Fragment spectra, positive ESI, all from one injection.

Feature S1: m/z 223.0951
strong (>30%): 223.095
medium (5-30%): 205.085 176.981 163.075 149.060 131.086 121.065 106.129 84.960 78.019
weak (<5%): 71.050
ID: Losses from the precursor: H2O to 205.085, C2H4O2 to 163.075. Small ions: 131.086 C10H11+, 121.065 C8H9O+, 71.050 C4H7O+. Elutes at 2.6 min.

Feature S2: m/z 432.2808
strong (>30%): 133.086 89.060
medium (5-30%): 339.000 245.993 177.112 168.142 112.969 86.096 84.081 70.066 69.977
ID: Likely Nonaethylene glycol, OCCOCCOCCOCCOCCOCCOCCOCCOCCO (C18H38O10, [M+NH4]+). Likely class: Organooxygen compounds. (p = 0.83). Elutes at 2.6 min.
Chance of each structure for C18H38O10 [M+NH4]+: Nonaethylene glycol, OCCOCCOCCOCCOCCOCCOCCOCCOCCO (83%); none of these (17%)
Peak formulas, by exact mass: 89.060 C4H9O2+ (piece *CCOCCO); 133.086 C6H13O3+ (piece *CCOCCOCCO); 177.112 C8H17O4+ (piece *CCOCCOCCOCCO)

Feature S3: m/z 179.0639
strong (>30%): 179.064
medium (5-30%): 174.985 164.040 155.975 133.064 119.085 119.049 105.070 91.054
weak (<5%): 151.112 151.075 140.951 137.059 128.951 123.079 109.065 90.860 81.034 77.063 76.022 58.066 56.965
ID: Small ions: 119.085 C9H11+, 105.070 C8H9+, 91.054 C7H7+. Commonly read as 91.054 (benzyl or tropylium), though other structures fit. Elutes at 2.6 min.

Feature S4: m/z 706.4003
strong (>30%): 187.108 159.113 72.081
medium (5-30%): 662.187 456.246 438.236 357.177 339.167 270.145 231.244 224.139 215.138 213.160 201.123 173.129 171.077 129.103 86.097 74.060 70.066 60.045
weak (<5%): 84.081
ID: Tentative composition C30H56N7O12+. This scan alone may not settle the call. (p = 0.72). Elutes at 2.6 min.
Chance of each structure for C30H55N7O12 [M+H]+: CC(C)CC(NC(=O)C(NC(=O)C(CO)NC(=O)C(NC(=O)C(NC(=O)C(N)CO)C(C)C)C(C)O)C(C)C)C(=O)NC(C(=O)O)C(C)O (in silico) (11%); none of these (89%)
Peak formulas, by exact mass: 60.045 C2H6NO+; 70.066 C4H8N+; 72.081 C4H10N+; 74.060 C3H8NO+; 84.081 C5H10N+; 86.097 C5H12N+; 129.103 C6H13N2O+; 159.113 C7H15N2O2+; 171.077 C7H11N2O3+; 173.129 C8H17N2O2+; 187.108 C8H15N2O3+; 201.123 C9H17N2O3+; 213.160 C11H21N2O2+; 224.139 C11H18N3O2+; 231.244 C13H31N2O+; 270.145 C12H20N3O4+; 339.167 C15H23N4O5+

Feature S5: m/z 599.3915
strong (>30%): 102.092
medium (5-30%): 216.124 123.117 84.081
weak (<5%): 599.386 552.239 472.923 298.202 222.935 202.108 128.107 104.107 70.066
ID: Ranked ion formulas (unconfirmed): C32H59N2O4S2+, score 0.56; C31H55N2O9+, score 0.41. Under C32H59N2O4S2+: fragment formulas: 298.202 C16H28NO4+, 216.124 C10H18NO4+, 123.117 C9H15+, 102.092 C5H12NO+, 84.081 C5H10N+, 70.066 C4H8N+. Elutes at 2.6 min.

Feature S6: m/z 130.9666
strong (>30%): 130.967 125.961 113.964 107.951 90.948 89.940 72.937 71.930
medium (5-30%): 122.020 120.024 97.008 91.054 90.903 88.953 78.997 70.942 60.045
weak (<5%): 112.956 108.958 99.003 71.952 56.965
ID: Reads as iron adduct ion (FeC2H5NO2+). (p = 0.97). Elutes at 2.6 min.

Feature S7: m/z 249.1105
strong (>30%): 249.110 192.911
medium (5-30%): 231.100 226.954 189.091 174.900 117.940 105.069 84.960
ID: Reads as inorganic or metal-containing ion. This scan alone may not settle the call. (p = 0.78). Elutes at 2.6 min.

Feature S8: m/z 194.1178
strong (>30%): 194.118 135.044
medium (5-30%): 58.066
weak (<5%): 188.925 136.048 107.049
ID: Tentatively (4-carboxyphenyl)methyl-trimethylazanium, C[N+](C)(C)Cc1ccc(C(=O)O)cc1 (C11H16NO2, [M]+). (p = 0.57). Elutes at 2.7 min.
Chance of each structure for C11H16NO2 [M]+: (4-carboxyphenyl)methyl-trimethylazanium, C[N+](C)(C)Cc1ccc(C(=O)O)cc1 (57%); (3-carboxyphenyl)methyl-trimethylazanium, C[N+](C)(C)Cc1cccc(C(=O)O)c1 (6%); none of these (37%)
Peak formulas, by exact mass: 58.066 C3H8N+ loss of C8H8O2; 107.049 C7H7O+ loss of C4H9NO; 135.044 C8H7O2+ loss of C3H9N; 194.118 C11H16NO2+ precursor

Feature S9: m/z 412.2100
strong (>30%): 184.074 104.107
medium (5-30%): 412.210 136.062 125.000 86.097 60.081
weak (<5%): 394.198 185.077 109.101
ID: Tentatively the lipid LPC 9:1;O (C17H34NO8P, [M+H]+). (p = 0.76). Elutes at 2.7 min.
Peak formulas, by exact mass: 60.081 C3H10N+; 86.097 C5H12N+; 104.107 C5H14NO+; 109.101 C8H13+; 125.000 C2H6O4P+; 184.074 C5H15NO4P+; 394.198 C17H33NO7P+ loss of H2O; 412.210 C17H35NO8P+ precursor

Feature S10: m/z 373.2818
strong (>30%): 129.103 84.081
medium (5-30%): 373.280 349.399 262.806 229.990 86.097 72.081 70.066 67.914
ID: [M+H]+ of C18H36N4O4; a weak lead is Leu-Lys-Leu, CC(C)CC(N)C(=O)NC(CCCCN)C(=O)NC(CC(C)C)C(=O)O or something close to it. Likely class: Polypeptides. (p = 0.52). Elutes at 2.7 min.
Peak formulas, by exact mass: 70.066 C4H8N+; 72.081 C4H10N+; 84.081 C5H10N+; 86.097 C5H12N+; 129.103 C6H13N2O+; 373.280 C18H37N4O4+ precursor

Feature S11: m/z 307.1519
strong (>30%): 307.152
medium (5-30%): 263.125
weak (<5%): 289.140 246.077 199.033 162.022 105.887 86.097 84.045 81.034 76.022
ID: Ranked ion formulas (unconfirmed): C13H27N2O2S2+, score 0.29. Small ions: 86.097 C5H12N+, 84.045 C4H6NO+, 81.034 C5H5O+. Commonly read as 86.097 (leucine or isoleucine immonium), 84.045 (glutamate or glutamine fragment), though other structures fit. Elutes at 2.7 min.

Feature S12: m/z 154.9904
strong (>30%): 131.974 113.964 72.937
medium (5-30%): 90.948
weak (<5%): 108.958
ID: Reads as inorganic or metal-containing ion. (p = 0.80). Elutes at 2.7 min.

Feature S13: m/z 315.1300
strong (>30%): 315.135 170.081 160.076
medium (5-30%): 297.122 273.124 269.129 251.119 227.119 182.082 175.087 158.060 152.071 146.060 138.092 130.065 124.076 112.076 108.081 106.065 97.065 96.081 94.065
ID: Ranked ion formulas (unconfirmed): C12H19N4O6+, score 0.85. The first would be C12H18N4O6 as [M+H]+. Under C12H19N4O6+: peaks explained: 182.082 C9H12NO3+, 175.087 C10H11N2O+, 170.081 C8H12NO3+, 160.076 C10H10NO+, 158.060 C10H8NO+, 152.071 C8H10NO2+, 146.060 C9H8NO+, 138.092 C8H12NO+, 130.065 C9H8N+, 124.076 C7H10NO+, 112.076 C6H10NO+, 108.081 C7H10N+, 106.065 C7H8N+, 97.065 C6H9O+, 96.081 C6H10N+, 94.065 C6H8N+. Elutes at 2.8 min.

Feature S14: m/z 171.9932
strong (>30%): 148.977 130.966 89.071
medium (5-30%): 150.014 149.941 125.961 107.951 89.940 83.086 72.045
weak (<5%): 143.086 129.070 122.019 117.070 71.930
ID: Reads as inorganic or metal-containing ion. (p = 0.80). Elutes at 2.8 min.

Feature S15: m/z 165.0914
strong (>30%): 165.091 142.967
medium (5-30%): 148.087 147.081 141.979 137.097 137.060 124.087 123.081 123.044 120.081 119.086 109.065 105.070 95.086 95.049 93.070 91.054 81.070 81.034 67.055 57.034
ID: Ion formula C10H13O2+; adduct and structure open. Possibly formed in the source. (p = 1.00). Elutes at 2.9 min.
Peak formulas, by exact mass: 57.034 C3H5O+ loss of C7H8O; 67.055 C5H7+ loss of C5H6O2; 81.034 C5H5O+ loss of C5H8O; 81.070 C6H9+ loss of C4H4O2; 91.054 C7H7+ loss of C3H6O2; 93.070 C7H9+ loss of C3H4O2; 95.049 C6H7O+ loss of C4H6O; 95.086 C7H11+ loss of C3H2O2; 105.070 C8H9+ loss of C2H4O2; 109.065 C7H9O+ loss of C3H4O; 119.086 C9H11+ loss of CH2O2; 123.044 C7H7O2+ loss of C3H6; 123.081 C8H11O+ loss of C2H2O; 137.060 C8H9O2+ loss of C2H4; 137.097 C9H13O+ loss of CO; 147.081 C10H11O+ loss of H2O; 165.091 C10H13O2+ precursor

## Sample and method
Sample origin: Mus musculus
Instrument: Q Exactive
Preparation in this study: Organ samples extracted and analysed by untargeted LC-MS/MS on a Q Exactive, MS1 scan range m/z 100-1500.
Sample: sex: female
Data set: ABX 3D Mouse Plates 22-28
Repository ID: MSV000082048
